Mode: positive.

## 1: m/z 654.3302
pic 158.932 / 57
pic 176.207 / 58
pic 184.074 / 200
pic 224.191 / 64
pic 245.037 / 55
pic 250.751 / 60
pic 257.132 / 70 = C20H17+
pic 335.181 / 68
pic 371.769 / 71
pic 393.087 / 103 = C18H21NO5P2+•
pic 487.194 / 67
pic 518.632 / 67
pic 525.184 / 226
pic 581.242 / 999 = C29H43O8P2+
pic 635.152 / 65
pic 637.308 / 332
Assignment: Likely formula C33H50O8P2 ([M+NH4]+, ion C33H54NO8P2+). This scan alone may not settle the call. Eluted at 477 s.
Possible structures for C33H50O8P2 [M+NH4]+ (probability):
  CC(C)(C)c1ccc(OP2(=O)OCC3(CO2)COP(=O)(Oc2ccc(C(C)(C)C)cc2C(C)(C)C)OC3)c(C(C)(C)C)c1: 0.28
  none of these: 0.72

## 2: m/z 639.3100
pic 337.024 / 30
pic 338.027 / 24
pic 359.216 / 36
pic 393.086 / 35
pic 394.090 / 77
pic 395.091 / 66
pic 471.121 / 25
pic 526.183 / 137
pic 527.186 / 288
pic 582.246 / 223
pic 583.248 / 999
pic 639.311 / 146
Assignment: Mass differences fit C4H8 to 583.248. Ranked ion formulas (unconfirmed): C31H47N2O12+ 0.25. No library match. Eluted at 478 s.

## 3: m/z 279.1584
pic 95.085 / 211 = C7H11+
pic 107.085 / 30
pic 109.101 / 135 = C8H13+
pic 121.101 / 29
pic 123.117 / 113 = C9H15+
pic 135.117 / 57 = C10H15+
pic 137.132 / 122 = C10H17+
pic 149.023 / 999 = C8H5O3+
pic 149.133 / 57 = C11H17+
pic 151.148 / 54 = C11H19+
pic 163.148 / 37
pic 173.132 / 39
pic 191.142 / 28
pic 195.138 / 51 = C12H19O2+
pic 209.154 / 49 = C13H21O2+
pic 223.167 / 32
pic 243.211 / 50
pic 261.221 / 147
Assignment: Likely formula C16H22O4 ([M+H]+, ion C16H23O4+). Class: Benzene and substituted derivatives. Eluted at 478 s.
Possible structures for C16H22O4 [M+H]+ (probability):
  Dibutyl phthalate, CCCCOC(=O)c1ccccc1C(=O)OCCCC: 0.30
  Diisobutyl phthalate, CC(C)COC(=O)c1ccccc1C(=O)OCC(C)C: 0.07
  MEHP, CCCCC(CC)COC(=O)c1ccccc1C(=O)O: 0.05
  none of these: 0.58

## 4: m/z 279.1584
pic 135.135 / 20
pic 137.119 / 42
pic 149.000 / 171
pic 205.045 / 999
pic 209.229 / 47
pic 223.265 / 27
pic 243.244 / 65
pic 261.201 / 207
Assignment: The ion is C16H23O4+. This scan alone may not settle the call. Much of the strong signal is not assigned to this ion. Eluted at 478 s.

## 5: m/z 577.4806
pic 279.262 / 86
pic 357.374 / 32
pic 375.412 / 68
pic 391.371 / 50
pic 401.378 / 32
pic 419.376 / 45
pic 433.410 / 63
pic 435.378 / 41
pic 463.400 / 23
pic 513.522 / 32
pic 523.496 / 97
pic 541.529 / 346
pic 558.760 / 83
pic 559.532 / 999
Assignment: The ion is C36H65O5+. This scan alone may not settle the call. Much of the strong signal is not assigned to this ion. Eluted at 485 s.

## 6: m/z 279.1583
pic 93.069 / 26
pic 95.085 / 136 = C7H11+
pic 109.101 / 62 = C8H13+
pic 121.101 / 28
pic 123.117 / 87 = C9H15+
pic 135.117 / 30
pic 137.132 / 72 = C10H17+
pic 149.023 / 999 = C8H5O3+
pic 149.132 / 39
pic 173.131 / 35
pic 209.154 / 39
pic 239.154 / 21
pic 243.211 / 33
pic 261.222 / 62
Assignment: Likely formula C16H22O4 ([M+H]+, ion C16H23O4+). Eluted at 487 s.
Possible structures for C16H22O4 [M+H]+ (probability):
  Dibutyl phthalate, CCCCOC(=O)c1ccccc1C(=O)OCCCC: 0.30
  Diisobutyl phthalate, CC(C)COC(=O)c1ccccc1C(=O)OCC(C)C: 0.10
  MEHP, CCCCC(CC)COC(=O)c1ccccc1C(=O)O: 0.04
  none of these: 0.56

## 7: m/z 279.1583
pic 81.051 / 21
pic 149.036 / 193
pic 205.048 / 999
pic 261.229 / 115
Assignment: The ion is C16H23O4+. This scan alone may not settle the call. Much of the strong signal is not assigned to this ion. Eluted at 487 s.

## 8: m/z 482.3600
pic 104.107 / 999 = C5H14NO+
pic 125.000 / 43 = C2H6O4P+
pic 184.073 / 214 = C5H15NO4P+
pic 482.360 / 638 = precursor
Assignment: Likely the lipid LPC O-16:0 (C24H52NO6P, [M+H]+). Eluted at 489 s.

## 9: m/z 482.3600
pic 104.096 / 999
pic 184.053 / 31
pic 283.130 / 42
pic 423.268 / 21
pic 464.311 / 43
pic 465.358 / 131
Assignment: The ion is C24H53NO6P+. This scan alone may not settle the call. Much of the strong signal is not assigned to this ion. Eluted at 490 s.

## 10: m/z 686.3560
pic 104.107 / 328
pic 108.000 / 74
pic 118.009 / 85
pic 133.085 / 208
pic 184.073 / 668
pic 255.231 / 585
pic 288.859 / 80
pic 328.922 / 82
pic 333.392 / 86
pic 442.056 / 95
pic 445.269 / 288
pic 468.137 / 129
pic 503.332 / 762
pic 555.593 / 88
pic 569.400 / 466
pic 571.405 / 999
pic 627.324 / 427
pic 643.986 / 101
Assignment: Small ions: 133.085 C6H13O3+, 104.107 C5H14NO+. Commonly read as 133.085 (polyethylene glycol unit), 104.107 (choline), though other structures fit. Formula: undetermined. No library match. Eluted at 494 s.

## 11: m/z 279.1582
pic 93.070 / 24
pic 95.085 / 157 = C7H11+
pic 109.101 / 100 = C8H13+
pic 121.100 / 25
pic 123.116 / 118 = C9H15+
pic 135.117 / 45 = C10H15+
pic 137.132 / 100 = C10H17+
pic 149.023 / 999 = C8H5O3+
pic 151.148 / 41 = C11H19+
pic 177.129 / 22
pic 177.158 / 21
pic 195.136 / 30
pic 196.987 / 21
pic 261.220 / 93
Assignment: Likely formula C16H22O4 ([M+H]+, ion C16H23O4+). Eluted at 496 s.
Possible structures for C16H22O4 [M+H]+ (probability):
  Dibutyl phthalate, CCCCOC(=O)c1ccccc1C(=O)OCCCC: 0.30
  Diisobutyl phthalate, CC(C)COC(=O)c1ccccc1C(=O)OCC(C)C: 0.07
  MEHP, CCCCC(CC)COC(=O)c1ccccc1C(=O)O: 0.05
  none of these: 0.58

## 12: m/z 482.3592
pic 104.107 / 999 = C5H14NO+
pic 125.000 / 41 = C2H6O4P+
pic 133.086 / 130
pic 167.979 / 187
pic 177.112 / 42
pic 184.073 / 225 = C5H15NO4P+
pic 283.174 / 52
pic 421.208 / 491
pic 439.217 / 25
Assignment: Likely the lipid LPC O-16:0 (C24H52NO6P, [M+H]+). Eluted at 502 s.

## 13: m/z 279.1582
pic 95.085 / 138 = C7H11+
pic 109.101 / 99 = C8H13+
pic 112.075 / 20
pic 121.100 / 24
pic 123.117 / 75 = C9H15+
pic 135.117 / 33
pic 137.132 / 51 = C10H17+
pic 149.023 / 999 = C8H5O3+
pic 159.117 / 20
pic 173.132 / 27
pic 195.138 / 37
pic 209.153 / 31
pic 223.168 / 22
pic 261.222 / 40
Assignment: [M+H]+ of C16H22O4; a weak lead is Dibutyl phthalate, CCCCOC(=O)c1ccccc1C(=O)OCCCC or something close to it. Eluted at 504 s.
Possible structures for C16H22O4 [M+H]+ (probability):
  Dibutyl phthalate, CCCCOC(=O)c1ccccc1C(=O)OCCCC: 0.50
  Diisobutyl phthalate, CC(C)COC(=O)c1ccccc1C(=O)OCC(C)C: 0.07
  MEHP, CCCCC(CC)COC(=O)c1ccccc1C(=O)O: 0.05
  none of these: 0.38

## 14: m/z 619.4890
pic 337.235 / 35 = C18H34NaO4+
pic 338.238 / 22
pic 339.250 / 389 = C18H36NaO4+
pic 340.253 / 15
pic 619.489 / 999 = precursor
Assignment: Ion formula probably C36H68NaO6+. Eluted at 505 s.

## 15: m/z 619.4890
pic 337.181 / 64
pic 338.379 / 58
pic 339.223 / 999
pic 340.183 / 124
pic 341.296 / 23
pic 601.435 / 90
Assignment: Ion formula probably C36H68NaO6+. This scan alone may not settle the call. Eluted at 506 s.

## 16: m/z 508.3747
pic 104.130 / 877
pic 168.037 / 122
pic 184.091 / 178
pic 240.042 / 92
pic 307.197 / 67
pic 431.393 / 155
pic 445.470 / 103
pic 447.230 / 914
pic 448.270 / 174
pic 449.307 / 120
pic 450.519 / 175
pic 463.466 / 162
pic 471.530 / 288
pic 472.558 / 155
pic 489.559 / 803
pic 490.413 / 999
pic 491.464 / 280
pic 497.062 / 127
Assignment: Ion formula probably C26H55NO6P+. Much of the strong signal is not assigned to this ion. Eluted at 511 s.

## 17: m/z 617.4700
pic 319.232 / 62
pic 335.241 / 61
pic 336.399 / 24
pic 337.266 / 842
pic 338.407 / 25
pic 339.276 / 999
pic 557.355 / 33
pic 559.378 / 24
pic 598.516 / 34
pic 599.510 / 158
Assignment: Ion formula probably C36H66NaO6+. This scan alone may not settle the call. Eluted at 516 s.

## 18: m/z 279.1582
pic 95.085 / 115 = C7H11+
pic 109.101 / 68 = C8H13+
pic 123.117 / 49 = C9H15+
pic 135.116 / 21
pic 137.132 / 63 = C10H17+
pic 145.100 / 21
pic 149.023 / 999 = C8H5O3+
pic 151.148 / 23
pic 173.133 / 23
pic 209.153 / 22
pic 261.221 / 48
Assignment: [M+H]+ of C16H22O4; a weak lead is Dibutyl phthalate, CCCCOC(=O)c1ccccc1C(=O)OCCCC or something close to it. Class: Benzene and substituted derivatives. Eluted at 518 s.
Possible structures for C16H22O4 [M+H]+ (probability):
  Dibutyl phthalate, CCCCOC(=O)c1ccccc1C(=O)OCCCC: 0.51
  Diisobutyl phthalate, CC(C)COC(=O)c1ccccc1C(=O)OCC(C)C: 0.07
  MEHP, CCCCC(CC)COC(=O)c1ccccc1C(=O)O: 0.05
  none of these: 0.37

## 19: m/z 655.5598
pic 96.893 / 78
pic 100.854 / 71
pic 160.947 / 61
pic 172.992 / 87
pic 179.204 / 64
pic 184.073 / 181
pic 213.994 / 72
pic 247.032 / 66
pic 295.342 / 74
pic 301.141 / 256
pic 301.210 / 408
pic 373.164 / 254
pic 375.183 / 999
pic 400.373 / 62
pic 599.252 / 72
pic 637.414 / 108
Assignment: Ion formula probably C38H75N2O6+. This scan alone may not settle the call. Eluted at 524 s.

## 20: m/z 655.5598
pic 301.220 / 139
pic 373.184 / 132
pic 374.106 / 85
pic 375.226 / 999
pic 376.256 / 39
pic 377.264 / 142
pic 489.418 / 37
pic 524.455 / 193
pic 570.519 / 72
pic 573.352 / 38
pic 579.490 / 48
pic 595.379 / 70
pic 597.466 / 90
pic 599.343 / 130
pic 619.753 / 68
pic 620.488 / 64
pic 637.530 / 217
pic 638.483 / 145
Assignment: Ion formula probably C38H75N2O6+. This scan alone may not settle the call. Eluted at 525 s.

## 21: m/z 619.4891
pic 337.235 / 42 = C18H34NaO4+
pic 338.237 / 27
pic 339.250 / 656 = C18H36NaO4+
pic 340.254 / 20
pic 619.489 / 999 = precursor
Assignment: Ion formula probably C36H68NaO6+. Eluted at 531 s.

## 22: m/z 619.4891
pic 337.295 / 48
pic 339.269 / 999 = C24H35O+
pic 340.179 / 21
pic 601.513 / 24
Assignment: Ion formula probably C36H68NaO6+. This scan alone may not settle the call. Eluted at 532 s.

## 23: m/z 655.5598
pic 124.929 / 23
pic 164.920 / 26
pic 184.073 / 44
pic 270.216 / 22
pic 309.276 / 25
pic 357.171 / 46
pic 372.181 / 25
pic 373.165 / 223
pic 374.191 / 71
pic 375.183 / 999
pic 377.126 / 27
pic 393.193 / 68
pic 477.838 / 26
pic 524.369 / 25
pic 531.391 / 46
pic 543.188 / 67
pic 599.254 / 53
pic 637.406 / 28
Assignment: Ion formula probably C38H75N2O6+. This scan alone may not settle the call. Much of the strong signal is not assigned to this ion. Eluted at 536 s.

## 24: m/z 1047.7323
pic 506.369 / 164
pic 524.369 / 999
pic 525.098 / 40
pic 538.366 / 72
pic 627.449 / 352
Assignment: The ion is C52H109N2O14P2+. This scan alone may not settle the call. Much of the strong signal is not assigned to this ion. Eluted at 542 s.

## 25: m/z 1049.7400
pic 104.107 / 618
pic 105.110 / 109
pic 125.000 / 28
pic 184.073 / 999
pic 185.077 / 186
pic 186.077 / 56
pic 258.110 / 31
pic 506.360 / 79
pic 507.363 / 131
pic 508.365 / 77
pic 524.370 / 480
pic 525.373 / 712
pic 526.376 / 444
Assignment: Ion formula probably C52H109N2O14P2+. The selected precursor is its M+2 isotope peak. Eluted at 543 s.

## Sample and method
Source: Homo sapiens
Acquired on: LTQ Velos ETD
Method: LC-MS/MS lipidomics, positive mode
Material: blood plasma
Clinical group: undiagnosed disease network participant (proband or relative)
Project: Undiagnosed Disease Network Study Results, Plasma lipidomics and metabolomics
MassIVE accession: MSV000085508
